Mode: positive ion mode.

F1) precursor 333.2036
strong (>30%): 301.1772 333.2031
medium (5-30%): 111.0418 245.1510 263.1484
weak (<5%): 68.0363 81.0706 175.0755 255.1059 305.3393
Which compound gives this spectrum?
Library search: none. No confident formula. RT 270 s.

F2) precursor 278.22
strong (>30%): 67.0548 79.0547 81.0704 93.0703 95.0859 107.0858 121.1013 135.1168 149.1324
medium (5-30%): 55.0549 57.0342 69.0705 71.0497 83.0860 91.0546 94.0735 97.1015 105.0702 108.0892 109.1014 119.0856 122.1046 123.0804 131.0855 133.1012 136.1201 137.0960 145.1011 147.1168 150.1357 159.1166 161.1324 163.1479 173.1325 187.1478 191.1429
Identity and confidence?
Tentative composition C18H29O2+. What was isolated is the M+1 isotope of that ion. (p = 0.69). RT 271 s.

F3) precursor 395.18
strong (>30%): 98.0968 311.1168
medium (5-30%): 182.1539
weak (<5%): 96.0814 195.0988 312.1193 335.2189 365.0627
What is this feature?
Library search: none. No confident formula. Fragments with one fitting formula: 98.0968 C6H12N+. RT 269 s.

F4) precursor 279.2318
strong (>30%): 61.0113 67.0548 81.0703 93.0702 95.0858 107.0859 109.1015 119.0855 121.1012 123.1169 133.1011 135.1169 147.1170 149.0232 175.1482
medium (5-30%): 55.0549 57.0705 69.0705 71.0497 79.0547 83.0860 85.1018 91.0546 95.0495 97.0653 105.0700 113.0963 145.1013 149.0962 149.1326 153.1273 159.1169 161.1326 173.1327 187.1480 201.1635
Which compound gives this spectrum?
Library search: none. No confident formula. Fragments with one fitting formula: 161.1326 C12H17+, 153.1273 C10H17O+, 149.1326 C11H17+, 149.0962 C10H13O+, 147.1170 C11H15+, 135.1169 C10H15+, 133.1011 C10H13+, 123.1169 C9H15+, 119.0855 C9H11+, 113.0963 C7H13O+, 109.1015 C8H13+, 107.0859 C8H11+, 105.0700 C8H9+, 97.0653 C6H9O+, 95.0858 C7H11+, 95.0495 C6H7O+, 93.0702 C7H9+, 91.0546 C7H7+, 85.1018 C6H13+, 83.0860 C6H11+, 81.0703 C6H9+, 79.0547 C6H7+, 71.0497 C4H7O+, 69.0705 C5H9+, 67.0548 C5H7+, 57.0705 C4H9+. RT 268 s.

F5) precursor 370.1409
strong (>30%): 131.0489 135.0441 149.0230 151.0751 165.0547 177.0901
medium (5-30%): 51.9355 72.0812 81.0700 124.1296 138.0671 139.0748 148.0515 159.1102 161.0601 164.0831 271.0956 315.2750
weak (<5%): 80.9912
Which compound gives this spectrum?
Reads as calcium adduct ion (CaC15H26N2O6+). (p = 0.59). RT 266 s.

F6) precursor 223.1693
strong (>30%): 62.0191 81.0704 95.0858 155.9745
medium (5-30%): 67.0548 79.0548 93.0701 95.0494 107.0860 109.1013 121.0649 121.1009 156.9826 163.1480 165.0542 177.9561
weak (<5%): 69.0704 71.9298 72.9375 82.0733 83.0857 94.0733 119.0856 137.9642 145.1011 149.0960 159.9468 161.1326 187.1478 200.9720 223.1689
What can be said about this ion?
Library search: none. No confident formula. Fragments with one fitting formula: 163.1480 C12H19+, 121.0649 C8H9O+, 109.1013 C8H13+, 107.0860 C8H11+, 95.0858 C7H11+, 95.0494 C6H7O+, 93.0701 C7H9+, 81.0704 C6H9+, 79.0548 C6H7+, 67.0548 C5H7+. RT 264 s.

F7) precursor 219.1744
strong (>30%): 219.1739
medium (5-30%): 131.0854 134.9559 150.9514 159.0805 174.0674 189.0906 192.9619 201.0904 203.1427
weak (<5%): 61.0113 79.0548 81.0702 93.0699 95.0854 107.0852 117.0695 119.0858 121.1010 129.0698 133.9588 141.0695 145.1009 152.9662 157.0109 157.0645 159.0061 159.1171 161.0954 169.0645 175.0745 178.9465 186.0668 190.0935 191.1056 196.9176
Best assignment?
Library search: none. No confident formula. Fragments with one fitting formula: 159.1171 C12H15+, 131.0854 C10H11+, 119.0858 C9H11+, 107.0852 C8H11+, 95.0854 C7H11+, 93.0699 C7H9+, 81.0702 C6H9+, 79.0548 C6H7+. RT 267 s.

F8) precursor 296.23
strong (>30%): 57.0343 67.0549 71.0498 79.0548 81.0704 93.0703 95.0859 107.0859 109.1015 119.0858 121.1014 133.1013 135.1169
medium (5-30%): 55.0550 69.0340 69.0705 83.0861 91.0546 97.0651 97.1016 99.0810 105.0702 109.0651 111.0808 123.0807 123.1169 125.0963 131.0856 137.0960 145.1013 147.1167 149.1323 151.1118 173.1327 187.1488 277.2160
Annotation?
Ion formula C18H31O3+; adduct and structure open. What was isolated is the M+1 isotope of that ion. (p = 0.98). RT 272 s.

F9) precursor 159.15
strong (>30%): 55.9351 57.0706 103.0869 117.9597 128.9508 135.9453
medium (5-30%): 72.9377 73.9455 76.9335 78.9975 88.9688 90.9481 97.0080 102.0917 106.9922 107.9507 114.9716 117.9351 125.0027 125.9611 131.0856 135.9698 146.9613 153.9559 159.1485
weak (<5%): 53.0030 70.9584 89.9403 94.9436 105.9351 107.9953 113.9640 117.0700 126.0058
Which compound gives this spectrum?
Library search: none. No confident formula. Fragments with one fitting formula: 103.0869 C4H11N2O+, 102.0917 C5H12NO+. RT 271 s.

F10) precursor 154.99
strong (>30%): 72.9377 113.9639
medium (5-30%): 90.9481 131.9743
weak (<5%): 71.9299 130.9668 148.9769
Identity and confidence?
Reads as inorganic or metal-containing ion. (p = 0.80). RT 273 s.

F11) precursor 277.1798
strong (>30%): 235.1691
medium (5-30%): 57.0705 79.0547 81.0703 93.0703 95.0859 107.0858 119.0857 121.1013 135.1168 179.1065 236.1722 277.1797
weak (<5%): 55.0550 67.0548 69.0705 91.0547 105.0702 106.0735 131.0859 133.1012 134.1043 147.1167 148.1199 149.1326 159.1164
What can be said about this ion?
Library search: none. No confident formula. Fragments with one fitting formula: 135.1168 C10H15+, 119.0857 C9H11+, 107.0858 C8H11+, 95.0859 C7H11+, 93.0703 C7H9+, 81.0703 C6H9+, 79.0547 C6H7+, 57.0705 C4H9+. RT 262 s.

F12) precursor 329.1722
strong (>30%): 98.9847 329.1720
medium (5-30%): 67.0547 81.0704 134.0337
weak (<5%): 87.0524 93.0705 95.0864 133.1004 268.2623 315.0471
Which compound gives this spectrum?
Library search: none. No confident formula. Fragments with one fitting formula: 93.0705 C7H9+, 81.0704 C6H9+, 67.0547 C5H7+. RT 270 s.

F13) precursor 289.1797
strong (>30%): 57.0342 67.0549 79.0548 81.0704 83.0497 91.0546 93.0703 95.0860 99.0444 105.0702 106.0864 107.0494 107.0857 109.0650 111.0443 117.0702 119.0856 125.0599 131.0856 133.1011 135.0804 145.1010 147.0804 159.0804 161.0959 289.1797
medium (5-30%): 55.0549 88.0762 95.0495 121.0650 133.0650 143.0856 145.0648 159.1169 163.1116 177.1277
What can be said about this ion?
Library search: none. No confident formula. Fragments with one fitting formula: 163.1116 C11H15O+, 159.1169 C12H15+, 159.0804 C11H11O+, 147.0804 C10H11O+, 145.1010 C11H13+, 143.0856 C11H11+, 135.0804 C9H11O+, 133.1011 C10H13+, 131.0856 C10H11+, 125.0599 C7H9O2+, 121.0650 C8H9O+, 119.0856 C9H11+, 117.0702 C9H9+, 111.0443 C6H7O2+, 109.0650 C7H9O+, 107.0857 C8H11+, 107.0494 C7H7O+, 105.0702 C8H9+, 99.0444 C5H7O2+, 95.0860 C7H11+, 95.0495 C6H7O+, 93.0703 C7H9+, 91.0546 C7H7+, 88.0762 C4H10NO+, 83.0497 C5H7O+, 81.0704 C6H9+, 79.0548 C6H7+, 67.0549 C5H7+. Commonly read as 91.0546 (benzyl or tropylium), though other structures fit. RT 270 s.

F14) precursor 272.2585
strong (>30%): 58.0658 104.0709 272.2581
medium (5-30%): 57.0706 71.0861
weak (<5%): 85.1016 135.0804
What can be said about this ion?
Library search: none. No confident formula. Fragments with one fitting formula: 104.0709 C4H10NO2+, 85.1016 C6H13+, 71.0861 C5H11+. RT 270 s.

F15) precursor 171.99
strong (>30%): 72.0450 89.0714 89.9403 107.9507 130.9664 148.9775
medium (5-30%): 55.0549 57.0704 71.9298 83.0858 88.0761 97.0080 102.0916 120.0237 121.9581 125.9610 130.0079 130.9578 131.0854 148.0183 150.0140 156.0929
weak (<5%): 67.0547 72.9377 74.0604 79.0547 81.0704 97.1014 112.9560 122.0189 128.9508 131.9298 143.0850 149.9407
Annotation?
Reads as inorganic or metal-containing ion. (p = 0.80). RT 265 s.

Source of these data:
Sample origin: Euphorbiaceae
MS platform: Q-Exactive Plus
Preparation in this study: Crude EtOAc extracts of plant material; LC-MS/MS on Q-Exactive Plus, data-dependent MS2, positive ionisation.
Method: Q-Exactive Plus, ddMS2, positive mode
Setting: New Caledonia
Material: plant crude extract
Extract: ethyl acetate
Data set: New Caledonian Euphorbiaceae part2
